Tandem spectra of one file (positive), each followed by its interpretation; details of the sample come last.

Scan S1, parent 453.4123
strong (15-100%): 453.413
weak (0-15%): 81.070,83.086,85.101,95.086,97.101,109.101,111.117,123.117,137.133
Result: Small ions: 137.133 C10H17+, 123.117 C9H15+, 111.117 C8H15+, 109.101 C8H13+, 97.101 C7H13+, 95.086 C7H11+, 85.101 C6H13+, 83.086 C6H11+, 81.070 C6H9+. Candidate ion formulas, none certain: C29H57OS+ (score 0.25, explains 92%); C32H53O+ (score 0.11, explains 74%). tR 6.2 min.

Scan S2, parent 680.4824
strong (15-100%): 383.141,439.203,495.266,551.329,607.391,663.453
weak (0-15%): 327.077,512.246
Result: Likely Tris(2,4-di-tert-butylphenyl)phosphate, CC(C)(C)c1ccc(OP(=O)(Oc2ccc(C(C)(C)C)cc2C(C)(C)C)Oc2ccc(C(C)(C)C)cc2C(C)(C)C)c(C(C)(C)C)c1 (C42H63O4P, [M+NH4]+). Class: Organic phosphoric acids and derivatives. tR 6.2 min.
Peak formulas, by exact mass: 327.077 C18H16O4P+ | 383.141 C22H24O4P+ | 439.203 C26H32O4P+ | 495.266 C30H40O4P+ (C12H27N lost) | 551.329 C34H48O4P+ (C8H19N lost) | 607.391 C38H56O4P+ (C4H11N lost) | 663.453 C42H64O4P+ (NH3 lost)
Possible structures for C42H63O4P [M+NH4]+ (probability): Tris(2,4-di-tert-butylphenyl)phosphate, CC(C)(C)c1ccc(OP(=O)(Oc2ccc(C(C)(C)C)cc2C(C)(C)C)Oc2ccc(C(C)(C)C)cc2C(C)(C)C)c(C(C)(C)C)c1 (0.84) | none of these (0.16)

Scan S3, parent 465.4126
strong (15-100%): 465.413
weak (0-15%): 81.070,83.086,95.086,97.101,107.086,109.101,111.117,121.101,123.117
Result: Tentative composition C26H57O6+. Another ion of the same compound would help confirm this. tR 6.2 min.
Peak formulas, by exact mass: 81.070 C6H9+ | 83.086 C6H11+ | 95.086 C7H11+ | 97.101 C7H13+ | 107.086 C8H11+ | 109.101 C8H13+ | 111.117 C8H15+ | 121.101 C9H13+ | 123.117 C9H15+ | 465.413 precursor

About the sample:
Instrument: Q-Exactive
Study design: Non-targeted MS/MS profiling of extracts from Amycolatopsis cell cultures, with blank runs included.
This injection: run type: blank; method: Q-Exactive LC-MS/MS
Data set: Amycolatopsis Extracts
Accession: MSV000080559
